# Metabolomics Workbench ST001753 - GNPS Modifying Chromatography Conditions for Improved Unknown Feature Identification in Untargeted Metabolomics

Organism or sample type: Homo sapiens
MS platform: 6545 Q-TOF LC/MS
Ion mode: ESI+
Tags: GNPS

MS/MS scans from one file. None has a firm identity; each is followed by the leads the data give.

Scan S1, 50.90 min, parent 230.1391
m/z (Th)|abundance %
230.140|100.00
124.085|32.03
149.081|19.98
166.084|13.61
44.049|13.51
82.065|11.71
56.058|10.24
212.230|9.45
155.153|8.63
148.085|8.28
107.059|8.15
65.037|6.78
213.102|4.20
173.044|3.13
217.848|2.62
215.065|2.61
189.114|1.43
Tentative composition C12H16N5+. The call may need more than this one scan.

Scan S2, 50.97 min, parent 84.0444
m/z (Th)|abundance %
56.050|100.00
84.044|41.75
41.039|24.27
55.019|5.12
Losses from the precursor: CO to 56.050, HNCO to 41.039. C4H6NO+; most likely C4H5NO as [M+H]+. No structure assigned.
Chance of each structure for C4H5NO [M+H]+: 1H-pyrrol-2-ol, Oc1ccc[nH]1 0.07; 3-methylideneazetidin-2-one, C=C1CNC1=O 0.05; allyl isocyanate, C=CCN=C=O 0.04; other 0.84

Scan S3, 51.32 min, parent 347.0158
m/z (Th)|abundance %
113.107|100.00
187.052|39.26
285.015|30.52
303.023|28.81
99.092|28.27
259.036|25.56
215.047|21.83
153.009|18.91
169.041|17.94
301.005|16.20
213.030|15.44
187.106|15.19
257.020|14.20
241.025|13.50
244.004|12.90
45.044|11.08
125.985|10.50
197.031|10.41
By mass alone: 113.107 C6H13N2+, 99.092 C5H11N2+. Candidate ion formulas, none certain: C9H14N2NaO7P2+ (78% of fragment height). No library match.

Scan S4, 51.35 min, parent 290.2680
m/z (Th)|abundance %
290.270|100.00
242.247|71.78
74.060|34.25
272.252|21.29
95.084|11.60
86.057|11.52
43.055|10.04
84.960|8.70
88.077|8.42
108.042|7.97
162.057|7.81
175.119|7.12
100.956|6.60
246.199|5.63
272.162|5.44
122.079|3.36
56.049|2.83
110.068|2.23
C16H36NO3+; most likely C16H35NO3 as [M+H]+. No structure assigned. This scan alone may not settle the call.

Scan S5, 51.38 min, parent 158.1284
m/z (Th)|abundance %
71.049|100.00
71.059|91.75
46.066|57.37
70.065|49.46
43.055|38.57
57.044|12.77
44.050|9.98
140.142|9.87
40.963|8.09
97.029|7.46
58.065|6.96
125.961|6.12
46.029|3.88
C7H16N3O+; most likely C7H15N3O as [M+H]+. No structure assigned.

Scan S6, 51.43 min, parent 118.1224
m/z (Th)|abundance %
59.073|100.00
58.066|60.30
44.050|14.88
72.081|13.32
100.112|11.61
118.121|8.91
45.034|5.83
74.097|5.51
Losses from the precursor: H2O to 100.112, C2H6O to 72.081. [M+H]+ of C6H15NO, probably N,N-Diethylethanolamine, CCN(CC)CCO. Class: Organonitrogen compounds.
Chance of each structure for C6H15NO [M+H]+: N,N-Diethylethanolamine, CCN(CC)CCO 0.80; other 0.20

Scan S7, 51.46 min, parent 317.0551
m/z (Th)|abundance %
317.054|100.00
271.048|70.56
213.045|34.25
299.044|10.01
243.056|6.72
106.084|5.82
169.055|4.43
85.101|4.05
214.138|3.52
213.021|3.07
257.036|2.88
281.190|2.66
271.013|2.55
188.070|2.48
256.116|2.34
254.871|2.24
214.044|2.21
Losses from the precursor: H2O to 299.044. By mass alone: 85.101 C6H13+. Candidate ion formulas, none certain: C10H13N4O6S+ (75% of fragment height). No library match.

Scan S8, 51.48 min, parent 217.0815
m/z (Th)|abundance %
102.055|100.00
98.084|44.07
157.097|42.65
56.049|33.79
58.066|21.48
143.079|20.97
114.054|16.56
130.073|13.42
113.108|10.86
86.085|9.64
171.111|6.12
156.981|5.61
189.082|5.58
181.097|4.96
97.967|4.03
C8H13N2O5+; most likely C8H12N2O5 as [M+H]+. No structure assigned. Class: Carboxylic acids and derivatives.
Chance of each structure: 2-[4-(carboxymethyl)-3-oxopiperazin-1-yl]acetic acid, O=C(O)CN1CCN(CC(=O)O)C(=O)C1 as [M+H]+ 0.39; Ethylenediaminetriacetic acid, O=C(O)CNCCN(CC(=O)O)CC(=O)O as [M+H-H2O]+ 0.10; other 0.51

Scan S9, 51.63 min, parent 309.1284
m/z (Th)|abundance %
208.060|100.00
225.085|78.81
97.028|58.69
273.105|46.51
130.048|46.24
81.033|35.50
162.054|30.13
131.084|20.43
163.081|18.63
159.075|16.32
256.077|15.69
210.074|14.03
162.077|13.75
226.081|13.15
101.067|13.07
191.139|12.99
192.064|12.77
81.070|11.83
Main product ions: 208.060 C10H10NO4+, 162.054 C9H8NO2+, 97.028 C5H5O2+, 81.033 C5H5O+. [M+H]+ of C11H20N2O8; a weak lead is NC(=O)CCC(NCC(=O)C(O)C(O)C(O)CO)C(=O)O or something close to it. Class: Carboxylic acids and derivatives.
Chance of each structure for C11H20N2O8 [M+H]+: NC(=O)CCC(NCC(=O)C(O)C(O)C(O)CO)C(=O)O 0.45; NC(=O)CCC(NC(C=O)C(O)C(O)C(O)CO)C(=O)O (in silico) 0.03; other 0.52

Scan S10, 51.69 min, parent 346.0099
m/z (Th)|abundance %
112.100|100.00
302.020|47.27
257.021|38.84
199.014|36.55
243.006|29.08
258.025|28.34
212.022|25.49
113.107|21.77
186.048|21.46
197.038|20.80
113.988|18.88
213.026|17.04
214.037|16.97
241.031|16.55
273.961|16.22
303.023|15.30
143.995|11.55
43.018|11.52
Losses from the precursor: CO2 to 302.020. By mass alone: 113.107 C6H13N2+, 43.018 C2H3O+. Formula: undetermined. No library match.

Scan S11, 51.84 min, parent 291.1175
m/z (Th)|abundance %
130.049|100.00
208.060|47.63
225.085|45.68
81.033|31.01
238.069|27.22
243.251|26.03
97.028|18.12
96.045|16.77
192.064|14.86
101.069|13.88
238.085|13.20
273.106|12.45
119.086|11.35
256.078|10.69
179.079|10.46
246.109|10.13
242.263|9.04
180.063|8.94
Losses from the precursor: H2O to 273.106. Tentative composition C11H19N2O7+. Class: Carboxylic acids and derivatives.

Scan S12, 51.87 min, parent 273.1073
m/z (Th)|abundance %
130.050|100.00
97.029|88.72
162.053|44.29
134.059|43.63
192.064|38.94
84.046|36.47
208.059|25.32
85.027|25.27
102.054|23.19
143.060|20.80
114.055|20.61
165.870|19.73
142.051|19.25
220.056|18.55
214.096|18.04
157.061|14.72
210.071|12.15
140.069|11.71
Tentative composition C11H17N2O6+.

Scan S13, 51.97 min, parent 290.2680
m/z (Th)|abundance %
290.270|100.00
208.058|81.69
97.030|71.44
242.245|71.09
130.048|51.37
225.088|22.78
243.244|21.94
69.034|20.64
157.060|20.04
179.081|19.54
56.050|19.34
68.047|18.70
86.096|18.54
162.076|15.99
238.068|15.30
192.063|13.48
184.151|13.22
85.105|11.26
By mass alone: 86.096 C5H12N+, 69.034 C4H5O+, 56.050 C3H6N+. Commonly read as 86.096 (leucine or isoleucine immonium), though other structures fit. Formula: undetermined. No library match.

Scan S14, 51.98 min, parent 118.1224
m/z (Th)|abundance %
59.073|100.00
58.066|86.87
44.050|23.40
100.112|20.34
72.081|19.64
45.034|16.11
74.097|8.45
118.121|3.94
Losses from the precursor: H2O to 100.112, C2H6O to 72.081. Fragments: 100.112 C6H14N+, 58.066 C3H8N+, 44.050 C2H6N+. [M+H]+ of C6H15NO, probably N,N-Diethylethanolamine, CCN(CC)CCO. Class: Organonitrogen compounds.
Chance of each structure for C6H15NO [M+H]+: N,N-Diethylethanolamine, CCN(CC)CCO 0.80; other 0.20

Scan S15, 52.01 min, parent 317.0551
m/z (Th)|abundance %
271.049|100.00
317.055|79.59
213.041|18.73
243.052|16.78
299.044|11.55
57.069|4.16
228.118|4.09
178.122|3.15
Losses from the precursor: H2O to 299.044, CH2O2 to 271.049. Candidate ion formulas, none certain: C10H13N4O6S+ (89% of fragment height). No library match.

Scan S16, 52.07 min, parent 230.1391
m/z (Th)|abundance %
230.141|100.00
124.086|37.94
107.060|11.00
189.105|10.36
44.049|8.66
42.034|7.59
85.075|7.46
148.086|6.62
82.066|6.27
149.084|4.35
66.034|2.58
The ion is C12H16N5+.

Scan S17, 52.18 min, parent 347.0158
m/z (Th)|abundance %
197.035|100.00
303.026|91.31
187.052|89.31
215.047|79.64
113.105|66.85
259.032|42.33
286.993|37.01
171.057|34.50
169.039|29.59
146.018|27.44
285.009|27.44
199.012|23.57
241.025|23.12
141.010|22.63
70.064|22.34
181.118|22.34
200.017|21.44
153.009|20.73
Losses from the precursor: CO2 to 303.026. Formula: undetermined. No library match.

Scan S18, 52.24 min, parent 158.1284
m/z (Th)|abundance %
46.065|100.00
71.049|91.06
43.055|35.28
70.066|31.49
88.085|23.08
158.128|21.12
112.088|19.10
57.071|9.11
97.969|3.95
Tentative composition C7H16N3O+.

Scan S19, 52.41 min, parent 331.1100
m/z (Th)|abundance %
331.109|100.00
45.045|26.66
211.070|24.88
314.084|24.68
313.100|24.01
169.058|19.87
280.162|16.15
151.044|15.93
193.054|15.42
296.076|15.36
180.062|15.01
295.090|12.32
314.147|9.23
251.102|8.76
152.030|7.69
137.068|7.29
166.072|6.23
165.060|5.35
Losses from the precursor: NH3 to 314.084, H2O to 313.100, 2 H2O to 295.090, C6H10O5 to 169.058. Peaks explained: 314.084 C11H17NNaO8+, 211.070 C7H12N2NaO4+. C11H20N2NaO8+; most likely C11H20N2O8 as [M+Na]+. No structure assigned. Class: Carboxylic acids and derivatives.

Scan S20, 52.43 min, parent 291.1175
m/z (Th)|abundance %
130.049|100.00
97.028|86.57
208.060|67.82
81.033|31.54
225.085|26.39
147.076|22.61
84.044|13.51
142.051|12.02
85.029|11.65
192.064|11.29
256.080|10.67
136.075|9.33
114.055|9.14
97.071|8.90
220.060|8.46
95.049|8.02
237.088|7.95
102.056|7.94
Losses from the precursor: H2O + NH3 to 256.080. C11H19N2O7+; most likely C11H18N2O7 as [M+H]+. No structure assigned. Class: Carboxylic acids and derivatives.
Chance of each structure: Chrysopine, NC(=O)CCC1NCC2(OCC(O)C(O)C2O)OC1=O as [M+H]+ 0.25; NC(=O)CCC(NCC(=O)C(O)C(O)C(O)CO)C(=O)O as [M+H-H2O]+ 0.21; other 0.54

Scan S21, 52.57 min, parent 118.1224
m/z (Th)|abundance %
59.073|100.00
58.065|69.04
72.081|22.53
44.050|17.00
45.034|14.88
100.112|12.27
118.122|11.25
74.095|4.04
Losses from the precursor: H2O to 100.112, C2H6O to 72.081. Main product ions: 72.081 C4H10N+, 58.065 C3H8N+, 44.050 C2H6N+. [M+H]+ of C6H15NO, probably N,N-Diethylethanolamine, CCN(CC)CCO. Class: Organonitrogen compounds.
Chance of each structure for C6H15NO [M+H]+: N,N-Diethylethanolamine, CCN(CC)CCO 0.80; other 0.20

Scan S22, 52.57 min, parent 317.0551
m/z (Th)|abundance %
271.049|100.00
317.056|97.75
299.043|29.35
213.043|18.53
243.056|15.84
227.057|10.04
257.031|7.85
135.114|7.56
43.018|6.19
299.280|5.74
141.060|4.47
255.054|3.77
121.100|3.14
Losses from the precursor: C2H2O3 to 243.056. By mass alone: 43.018 C2H3O+. Candidate ion formulas, none certain: C10H13N4O6S+ (75% of fragment height). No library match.

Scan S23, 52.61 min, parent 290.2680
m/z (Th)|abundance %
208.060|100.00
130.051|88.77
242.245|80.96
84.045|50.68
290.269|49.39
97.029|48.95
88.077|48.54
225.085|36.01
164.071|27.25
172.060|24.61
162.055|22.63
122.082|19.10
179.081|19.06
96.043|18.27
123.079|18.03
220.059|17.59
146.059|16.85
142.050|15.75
Fragments: 88.077 C4H10NO+, 84.045 C4H6NO+. Tentative composition C16H36NO3+. Much of the strong signal is not assigned to this ion.

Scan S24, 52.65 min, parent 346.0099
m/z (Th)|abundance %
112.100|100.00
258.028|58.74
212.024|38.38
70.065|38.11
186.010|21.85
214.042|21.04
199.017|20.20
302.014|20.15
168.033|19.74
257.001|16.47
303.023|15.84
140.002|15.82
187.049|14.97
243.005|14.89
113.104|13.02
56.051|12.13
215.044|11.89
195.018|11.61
By mass alone: 70.065 C4H8N+. Commonly read as 70.065 (proline immonium), though other structures fit. Formula: undetermined. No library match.

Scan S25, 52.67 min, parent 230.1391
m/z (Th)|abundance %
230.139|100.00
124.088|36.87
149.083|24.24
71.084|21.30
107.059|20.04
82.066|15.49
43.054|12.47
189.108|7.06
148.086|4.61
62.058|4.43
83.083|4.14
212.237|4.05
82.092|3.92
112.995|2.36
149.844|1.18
Tentative composition C12H16N5+. The call may need more than this one scan.
